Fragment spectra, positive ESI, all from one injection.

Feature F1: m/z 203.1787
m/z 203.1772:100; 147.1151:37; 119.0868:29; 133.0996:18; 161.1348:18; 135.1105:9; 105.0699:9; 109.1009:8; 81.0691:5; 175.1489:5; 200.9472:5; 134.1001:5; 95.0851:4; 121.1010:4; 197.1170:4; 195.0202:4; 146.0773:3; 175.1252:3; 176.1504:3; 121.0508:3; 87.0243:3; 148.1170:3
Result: Ion C15H23+, likely [M+H-H2O]+ of C15H24O; structure open. This scan alone may not settle the call. Estimated probability 0.78. Retention 480 s.
Possible structures for C15H24O [M+H-H2O]+ (probability): CC1=C2C=C(C(C)C)CCC2(C)C(O)CC1, p=15%; CC(C)C1=CC2=C(CCC2(C)O)C(C)CC1, p=10%; other, p=75%

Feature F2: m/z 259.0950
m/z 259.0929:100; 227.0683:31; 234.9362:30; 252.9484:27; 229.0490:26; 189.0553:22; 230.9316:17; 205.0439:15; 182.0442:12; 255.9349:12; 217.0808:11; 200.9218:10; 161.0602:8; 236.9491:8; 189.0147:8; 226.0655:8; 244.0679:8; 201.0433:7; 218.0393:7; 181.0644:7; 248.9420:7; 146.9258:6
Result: Ion C15H15O4+, likely [M+H]+ of C15H14O4; structure open. Retention 553 s.

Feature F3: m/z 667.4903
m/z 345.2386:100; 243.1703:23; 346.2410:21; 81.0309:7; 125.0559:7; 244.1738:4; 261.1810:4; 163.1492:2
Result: Tentative composition C40H68NaO6+. Estimated probability 0.57. Retention 482 s.

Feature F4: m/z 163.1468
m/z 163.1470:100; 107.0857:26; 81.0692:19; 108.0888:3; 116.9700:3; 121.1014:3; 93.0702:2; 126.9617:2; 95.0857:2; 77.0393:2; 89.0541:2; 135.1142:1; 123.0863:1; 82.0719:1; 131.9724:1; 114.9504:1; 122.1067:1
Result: Ion formula C12H19+; adduct and structure open. This scan alone may not settle the call. Estimated probability 0.98. Retention 481 s.

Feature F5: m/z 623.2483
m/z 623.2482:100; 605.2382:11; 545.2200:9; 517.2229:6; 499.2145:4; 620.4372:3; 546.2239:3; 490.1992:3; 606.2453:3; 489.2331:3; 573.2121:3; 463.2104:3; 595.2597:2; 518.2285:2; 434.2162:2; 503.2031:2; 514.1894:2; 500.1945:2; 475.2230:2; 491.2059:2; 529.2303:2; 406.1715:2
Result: Tentative composition C35H35N4O7+. This scan alone may not settle the call. Retention 500 s.

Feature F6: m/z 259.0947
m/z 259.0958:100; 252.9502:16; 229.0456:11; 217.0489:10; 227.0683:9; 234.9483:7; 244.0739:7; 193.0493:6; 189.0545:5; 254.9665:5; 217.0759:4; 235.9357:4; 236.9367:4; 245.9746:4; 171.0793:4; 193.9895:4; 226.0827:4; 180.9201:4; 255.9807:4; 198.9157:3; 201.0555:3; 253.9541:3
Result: Tentative composition C15H15O4+. Retention 480 s.

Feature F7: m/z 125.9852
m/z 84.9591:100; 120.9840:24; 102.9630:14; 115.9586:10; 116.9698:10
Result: Reads as inorganic or metal-containing ion. Estimated probability 0.65. Retention 540 s.

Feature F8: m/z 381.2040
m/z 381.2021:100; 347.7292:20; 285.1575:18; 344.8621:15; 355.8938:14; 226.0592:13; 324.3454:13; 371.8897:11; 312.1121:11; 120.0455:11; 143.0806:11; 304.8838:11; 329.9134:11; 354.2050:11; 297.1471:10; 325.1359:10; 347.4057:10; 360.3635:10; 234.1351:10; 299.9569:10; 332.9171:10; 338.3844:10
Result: Ion formula C24H29O4+; adduct and structure open. This scan alone may not settle the call. Some main peaks are unassigned, so the spectrum may be mixed. Retention 533 s.

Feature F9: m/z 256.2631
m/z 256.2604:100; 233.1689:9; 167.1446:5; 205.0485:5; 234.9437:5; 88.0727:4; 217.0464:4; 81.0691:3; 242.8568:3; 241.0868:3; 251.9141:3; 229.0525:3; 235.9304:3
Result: Tentative composition C16H34NO+. This scan alone may not settle the call. Retention 548 s.

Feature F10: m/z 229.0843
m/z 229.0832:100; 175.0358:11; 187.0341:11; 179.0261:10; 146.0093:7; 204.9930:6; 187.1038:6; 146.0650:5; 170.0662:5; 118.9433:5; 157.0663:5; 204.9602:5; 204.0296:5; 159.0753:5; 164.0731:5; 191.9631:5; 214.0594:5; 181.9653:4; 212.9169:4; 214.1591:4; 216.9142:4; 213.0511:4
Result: Ion formula C14H13O3+; adduct and structure open. This scan alone may not settle the call. Retention 554 s.

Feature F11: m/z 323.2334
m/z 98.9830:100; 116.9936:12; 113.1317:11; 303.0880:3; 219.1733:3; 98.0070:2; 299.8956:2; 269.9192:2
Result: Ion C16H36O4P+, likely [M+H]+ of C16H35O4P; structure open. Class: Organic phosphoric acids and derivatives. This scan alone may not settle the call. Estimated probability 0.89. Retention 472 s.
Possible structures for C16H35O4P [M+H]+ (probability): Bis(2-ethylhexyl) phosphate, CCCCC(CC)COP(=O)(O)OCC(CC)CCCC, p=29%; other, p=71%

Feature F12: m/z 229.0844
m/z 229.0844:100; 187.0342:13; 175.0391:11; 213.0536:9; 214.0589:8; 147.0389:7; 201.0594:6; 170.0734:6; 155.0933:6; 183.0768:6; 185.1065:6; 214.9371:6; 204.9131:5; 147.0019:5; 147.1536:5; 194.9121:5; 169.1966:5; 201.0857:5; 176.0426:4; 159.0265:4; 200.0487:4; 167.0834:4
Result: Tentative composition C14H13O3+. Retention 487 s.

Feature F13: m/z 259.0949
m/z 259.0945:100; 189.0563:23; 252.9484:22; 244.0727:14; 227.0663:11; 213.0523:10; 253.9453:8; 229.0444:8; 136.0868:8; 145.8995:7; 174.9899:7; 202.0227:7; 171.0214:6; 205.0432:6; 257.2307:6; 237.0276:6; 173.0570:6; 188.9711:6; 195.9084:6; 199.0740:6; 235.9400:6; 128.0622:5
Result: Tentative composition C15H15O4+. Retention 551 s.

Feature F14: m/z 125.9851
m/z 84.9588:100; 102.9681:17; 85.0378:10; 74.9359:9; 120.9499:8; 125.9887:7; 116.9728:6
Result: Likely calcium adduct ion: CaC3H4NO2+. Estimated probability 0.65. Retention 507 s.

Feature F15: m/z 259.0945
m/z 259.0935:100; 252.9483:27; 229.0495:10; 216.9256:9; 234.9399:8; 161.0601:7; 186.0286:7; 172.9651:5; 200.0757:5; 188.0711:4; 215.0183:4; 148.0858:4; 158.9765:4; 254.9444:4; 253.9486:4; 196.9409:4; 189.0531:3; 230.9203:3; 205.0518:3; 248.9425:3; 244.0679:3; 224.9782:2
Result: Ion formula C15H15O4+; adduct and structure open. This scan alone may not settle the call. Retention 487 s.

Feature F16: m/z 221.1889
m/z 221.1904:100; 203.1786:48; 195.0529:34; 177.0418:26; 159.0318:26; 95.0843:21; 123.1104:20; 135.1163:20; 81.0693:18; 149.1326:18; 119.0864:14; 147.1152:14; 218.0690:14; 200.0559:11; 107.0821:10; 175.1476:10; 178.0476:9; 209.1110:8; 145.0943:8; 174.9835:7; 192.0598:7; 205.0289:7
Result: Losses from the precursor: H2O to 203.1786, C2H6O to 175.1476. By mass alone: 147.1152 C11H15+, 135.1163 C10H15+, 95.0843 C7H11+, 81.0693 C6H9+. Retention 479 s.

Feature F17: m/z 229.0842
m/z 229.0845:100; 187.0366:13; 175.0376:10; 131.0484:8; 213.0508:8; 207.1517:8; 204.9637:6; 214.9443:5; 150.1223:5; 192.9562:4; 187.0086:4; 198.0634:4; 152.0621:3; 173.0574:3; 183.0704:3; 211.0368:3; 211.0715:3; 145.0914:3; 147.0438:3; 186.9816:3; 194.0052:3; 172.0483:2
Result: Ion formula C14H13O3+; adduct and structure open. Retention 521 s.

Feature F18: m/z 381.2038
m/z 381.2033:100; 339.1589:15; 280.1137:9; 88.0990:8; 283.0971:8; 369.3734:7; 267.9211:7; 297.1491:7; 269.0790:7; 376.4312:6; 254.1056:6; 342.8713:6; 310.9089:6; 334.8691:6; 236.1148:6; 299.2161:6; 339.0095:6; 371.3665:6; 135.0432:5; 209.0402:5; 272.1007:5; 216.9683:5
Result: Tentative composition C24H29O4+. This scan alone may not settle the call. Retention 532 s.

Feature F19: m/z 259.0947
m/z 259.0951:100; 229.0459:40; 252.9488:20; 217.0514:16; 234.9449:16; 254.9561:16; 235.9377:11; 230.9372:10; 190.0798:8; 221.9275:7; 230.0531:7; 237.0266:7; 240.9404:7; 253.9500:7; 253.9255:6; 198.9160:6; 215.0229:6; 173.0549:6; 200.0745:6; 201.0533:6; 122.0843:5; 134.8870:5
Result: Tentative composition C15H15O4+. Retention 518 s.

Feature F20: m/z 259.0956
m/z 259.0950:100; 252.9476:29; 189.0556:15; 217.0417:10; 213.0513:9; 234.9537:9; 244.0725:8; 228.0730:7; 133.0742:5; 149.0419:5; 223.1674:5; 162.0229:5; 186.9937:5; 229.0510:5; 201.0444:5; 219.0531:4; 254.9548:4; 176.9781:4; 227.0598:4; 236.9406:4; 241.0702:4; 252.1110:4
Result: Ion formula C15H15O4+; adduct and structure open. This scan alone may not settle the call. Retention 484 s.

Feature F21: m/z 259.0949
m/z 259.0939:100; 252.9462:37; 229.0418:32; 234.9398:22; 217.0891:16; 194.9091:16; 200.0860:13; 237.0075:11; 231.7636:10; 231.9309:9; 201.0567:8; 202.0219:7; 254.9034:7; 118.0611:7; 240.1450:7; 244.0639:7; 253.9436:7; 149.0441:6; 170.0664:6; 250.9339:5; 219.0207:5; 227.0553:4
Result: Ion formula C15H15O4+; adduct and structure open. This scan alone may not settle the call. Some main peaks are unassigned, so the spectrum may be mixed. Retention 517 s.

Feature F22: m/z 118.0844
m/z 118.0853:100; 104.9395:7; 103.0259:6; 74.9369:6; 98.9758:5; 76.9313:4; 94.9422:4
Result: Tentative composition C5H12NO2+. Retention 553 s.

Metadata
Source: Citrus sinensis
Acquired on: maXis 4G
Preparation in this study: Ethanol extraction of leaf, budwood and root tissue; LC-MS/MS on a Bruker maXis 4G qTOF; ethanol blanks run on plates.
Strain: Parson Brown scion
Disease rating: 2
Genotype: rootstock Sour Orange
Setting: orchard grove
Material: Roots
Extract: ethanol
Health: Survivor
Dataset: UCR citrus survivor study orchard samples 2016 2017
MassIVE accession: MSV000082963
